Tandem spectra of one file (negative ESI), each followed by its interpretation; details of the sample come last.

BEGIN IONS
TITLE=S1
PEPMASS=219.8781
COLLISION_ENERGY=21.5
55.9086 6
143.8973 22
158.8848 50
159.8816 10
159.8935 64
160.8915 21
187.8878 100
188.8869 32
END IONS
Likely inorganic or metal-containing ion. (p = 0.80). RT = 17.1 min

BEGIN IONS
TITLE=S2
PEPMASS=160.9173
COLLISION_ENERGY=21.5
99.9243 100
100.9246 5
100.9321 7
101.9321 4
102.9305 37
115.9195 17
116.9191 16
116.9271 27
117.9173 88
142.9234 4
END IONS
Likely inorganic or metal-containing ion. (p = 0.80) The spectrum may be mixed. RT = 17.2 min

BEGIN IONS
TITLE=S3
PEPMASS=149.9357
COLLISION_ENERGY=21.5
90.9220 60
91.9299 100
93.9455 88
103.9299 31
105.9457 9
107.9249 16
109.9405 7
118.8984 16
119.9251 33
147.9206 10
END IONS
Likely inorganic or metal-containing ion. (p = 0.80). RT = 17.1 min

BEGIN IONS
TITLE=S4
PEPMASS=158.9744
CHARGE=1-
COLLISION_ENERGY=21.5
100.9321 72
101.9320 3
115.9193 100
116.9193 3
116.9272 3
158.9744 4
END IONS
Likely inorganic or metal-containing ion. (p = 0.80). RT = 17.2 min

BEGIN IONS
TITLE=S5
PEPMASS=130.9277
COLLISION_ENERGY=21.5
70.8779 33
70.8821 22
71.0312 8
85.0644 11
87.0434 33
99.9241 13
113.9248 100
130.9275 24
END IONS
Likely inorganic or metal-containing ion. A better scan would help confirm this. (p = 0.78) The spectrum may be mixed. RT = 17.2 min

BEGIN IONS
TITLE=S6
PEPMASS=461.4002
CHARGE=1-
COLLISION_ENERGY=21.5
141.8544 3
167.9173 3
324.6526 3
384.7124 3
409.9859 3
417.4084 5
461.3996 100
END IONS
Best ion formula, uncertain: C30H53O3-. RT = 17.1 min

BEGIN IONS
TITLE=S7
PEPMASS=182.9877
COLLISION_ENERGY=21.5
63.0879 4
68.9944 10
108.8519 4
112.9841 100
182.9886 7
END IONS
Likely inorganic or metal-containing ion. (p = 0.65). RT = 17.2 min

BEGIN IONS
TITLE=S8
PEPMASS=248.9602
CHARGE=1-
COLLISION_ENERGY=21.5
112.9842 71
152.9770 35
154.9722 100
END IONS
Likely inorganic or metal-containing ion. (p = 0.80). RT = 17.3 min

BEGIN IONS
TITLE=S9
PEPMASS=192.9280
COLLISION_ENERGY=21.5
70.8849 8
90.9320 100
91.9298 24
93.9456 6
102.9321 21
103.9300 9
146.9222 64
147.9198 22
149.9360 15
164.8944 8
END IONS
Likely inorganic or metal-containing ion. (p = 0.80). RT = 17.2 min

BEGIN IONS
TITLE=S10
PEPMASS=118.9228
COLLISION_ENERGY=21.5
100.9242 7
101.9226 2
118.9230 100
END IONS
Likely inorganic or metal-containing ion. A better scan would help confirm this. (p = 0.78) The spectrum may be mixed. RT = 17.1 min

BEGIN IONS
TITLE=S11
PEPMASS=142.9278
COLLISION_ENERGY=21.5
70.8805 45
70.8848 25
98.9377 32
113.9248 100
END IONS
Likely inorganic or metal-containing ion. (p = 0.65). RT = 17.2 min

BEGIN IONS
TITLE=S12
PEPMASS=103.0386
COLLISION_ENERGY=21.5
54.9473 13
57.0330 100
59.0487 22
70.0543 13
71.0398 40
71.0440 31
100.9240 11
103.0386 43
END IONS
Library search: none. No formula scored well. Precursor loses CH2O2 to 57.0330. The spectrum may be mixed. RT = 17.1 min

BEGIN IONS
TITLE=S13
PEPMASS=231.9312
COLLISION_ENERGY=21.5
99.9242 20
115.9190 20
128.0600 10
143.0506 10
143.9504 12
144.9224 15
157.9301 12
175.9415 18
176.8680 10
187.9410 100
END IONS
Likely inorganic or metal-containing ion. (p = 0.80). RT = 17.2 min

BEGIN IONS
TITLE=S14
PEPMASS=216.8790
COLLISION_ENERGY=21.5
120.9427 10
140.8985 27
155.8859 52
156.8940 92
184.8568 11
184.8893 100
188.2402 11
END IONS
Likely inorganic or metal-containing ion. (p = 0.80). RT = 17.1 min

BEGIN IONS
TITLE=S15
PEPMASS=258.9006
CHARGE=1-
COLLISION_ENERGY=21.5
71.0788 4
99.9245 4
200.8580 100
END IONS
Likely inorganic or metal-containing ion. A better scan would help confirm this. (p = 0.78). RT = 17.2 min

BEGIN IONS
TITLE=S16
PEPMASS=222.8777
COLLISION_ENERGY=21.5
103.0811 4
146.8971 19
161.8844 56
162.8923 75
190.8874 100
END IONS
Likely inorganic or metal-containing ion. (p = 0.80). RT = 17.0 min

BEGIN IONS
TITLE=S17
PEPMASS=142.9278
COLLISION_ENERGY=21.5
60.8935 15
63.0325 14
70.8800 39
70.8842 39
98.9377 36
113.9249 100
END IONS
Likely inorganic or metal-containing ion. (p = 0.80). RT = 17.0 min

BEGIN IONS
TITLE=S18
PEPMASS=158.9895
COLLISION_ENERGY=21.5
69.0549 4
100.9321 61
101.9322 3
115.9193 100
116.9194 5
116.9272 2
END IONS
Likely inorganic or metal-containing ion. (p = 0.80) The spectrum may be mixed. RT = 17.1 min

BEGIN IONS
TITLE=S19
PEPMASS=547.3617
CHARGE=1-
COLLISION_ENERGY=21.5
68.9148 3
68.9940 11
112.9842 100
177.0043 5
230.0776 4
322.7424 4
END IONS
Composition C30H50F3O5-; not identified further. Another ion of the same compound would help confirm this. RT = 17.3 min

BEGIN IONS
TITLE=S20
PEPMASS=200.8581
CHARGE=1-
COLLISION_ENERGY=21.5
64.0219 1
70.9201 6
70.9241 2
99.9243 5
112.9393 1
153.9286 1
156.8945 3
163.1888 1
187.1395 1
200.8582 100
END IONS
Likely inorganic or metal-containing ion. A better scan would help confirm this. (p = 0.78). RT = 17.1 min

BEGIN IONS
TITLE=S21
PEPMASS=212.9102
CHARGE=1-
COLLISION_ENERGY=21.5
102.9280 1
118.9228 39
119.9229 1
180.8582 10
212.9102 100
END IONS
Likely inorganic or metal-containing ion. (p = 0.80). RT = 17.1 min

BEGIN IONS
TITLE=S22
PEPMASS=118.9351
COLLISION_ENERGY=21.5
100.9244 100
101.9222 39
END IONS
Likely inorganic or metal-containing ion. A better scan would help confirm this. (p = 0.78) The spectrum may be mixed. RT = 17.2 min

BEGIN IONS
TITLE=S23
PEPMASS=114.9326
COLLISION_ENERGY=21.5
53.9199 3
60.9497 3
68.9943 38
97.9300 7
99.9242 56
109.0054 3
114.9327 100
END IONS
Likely inorganic or metal-containing ion. A better scan would help confirm this. (p = 0.78). RT = 17.1 min

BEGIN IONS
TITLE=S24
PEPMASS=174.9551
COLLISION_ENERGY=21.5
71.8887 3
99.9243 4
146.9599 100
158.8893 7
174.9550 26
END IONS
Likely inorganic or metal-containing ion. A better scan would help confirm this. (p = 0.78). RT = 17.1 min

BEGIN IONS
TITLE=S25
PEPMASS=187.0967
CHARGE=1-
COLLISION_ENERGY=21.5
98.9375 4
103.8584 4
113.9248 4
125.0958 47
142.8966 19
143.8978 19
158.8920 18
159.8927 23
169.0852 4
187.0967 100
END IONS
Likely inorganic or metal-containing ion. A better scan would help confirm this. (p = 0.78). RT = 17.2 min

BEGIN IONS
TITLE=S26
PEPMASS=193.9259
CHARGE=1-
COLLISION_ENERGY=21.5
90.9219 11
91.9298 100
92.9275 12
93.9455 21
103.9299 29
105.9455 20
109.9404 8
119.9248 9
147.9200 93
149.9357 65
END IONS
Likely inorganic or metal-containing ion. (p = 0.80). RT = 17.2 min

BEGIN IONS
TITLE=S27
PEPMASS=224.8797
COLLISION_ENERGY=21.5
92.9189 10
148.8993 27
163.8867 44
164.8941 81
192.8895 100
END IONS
Likely inorganic or metal-containing ion. (p = 0.80). RT = 17.1 min

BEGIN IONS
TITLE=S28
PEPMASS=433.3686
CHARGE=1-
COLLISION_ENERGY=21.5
52.9803 1
145.9230 1
248.8597 1
389.3789 7 C27H49O-
433.3683 100 precursor
END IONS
C28H49O3-; most likely C28H50O3 as [M-H]-. No structure assigned. (p = 0.74). RT = 17.1 min

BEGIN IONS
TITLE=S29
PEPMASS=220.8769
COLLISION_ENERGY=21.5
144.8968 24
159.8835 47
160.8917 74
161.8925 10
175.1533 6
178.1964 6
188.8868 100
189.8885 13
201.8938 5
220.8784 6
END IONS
Likely inorganic or metal-containing ion. (p = 0.80). RT = 17.1 min

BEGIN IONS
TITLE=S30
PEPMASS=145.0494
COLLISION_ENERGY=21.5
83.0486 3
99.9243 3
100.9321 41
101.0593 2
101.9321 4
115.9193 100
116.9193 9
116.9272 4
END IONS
Likely inorganic or metal-containing ion. (p = 0.80) The spectrum may be mixed. RT = 17.1 min

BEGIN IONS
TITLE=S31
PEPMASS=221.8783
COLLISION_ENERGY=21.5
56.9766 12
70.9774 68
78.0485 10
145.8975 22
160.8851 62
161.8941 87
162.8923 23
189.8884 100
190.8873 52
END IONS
Likely inorganic or metal-containing ion. (p = 0.80). RT = 17.2 min

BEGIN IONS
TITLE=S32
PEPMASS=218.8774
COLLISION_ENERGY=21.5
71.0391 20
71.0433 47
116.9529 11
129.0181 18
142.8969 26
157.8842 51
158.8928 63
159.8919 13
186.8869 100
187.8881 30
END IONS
Likely inorganic or metal-containing ion. (p = 0.80). RT = 17.3 min

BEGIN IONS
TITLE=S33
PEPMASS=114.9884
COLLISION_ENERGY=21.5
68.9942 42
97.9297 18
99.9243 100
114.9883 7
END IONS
Likely inorganic or metal-containing ion. A better scan would help confirm this. (p = 0.78) The spectrum may be mixed. RT = 17.0 min

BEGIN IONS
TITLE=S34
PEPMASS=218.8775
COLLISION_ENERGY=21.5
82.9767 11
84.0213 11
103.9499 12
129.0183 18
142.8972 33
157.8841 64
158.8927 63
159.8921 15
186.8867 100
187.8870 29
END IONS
Likely inorganic or metal-containing ion. (p = 0.80) The spectrum may be mixed. RT = 17.1 min

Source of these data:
Species: Solanum lycopersicum
Instrument: Thermo Q Exactive Plus Orbitrap
Study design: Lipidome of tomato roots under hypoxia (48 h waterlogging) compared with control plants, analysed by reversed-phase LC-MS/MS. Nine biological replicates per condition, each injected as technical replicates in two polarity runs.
Sample metadata: strain: Moneymaker; material: roots; method: C30 reversed phase, negative mode; treatment: hypoxia (48 h waterlogging); extract: isopropanol/chloroform/methanol lipid extraction
Title: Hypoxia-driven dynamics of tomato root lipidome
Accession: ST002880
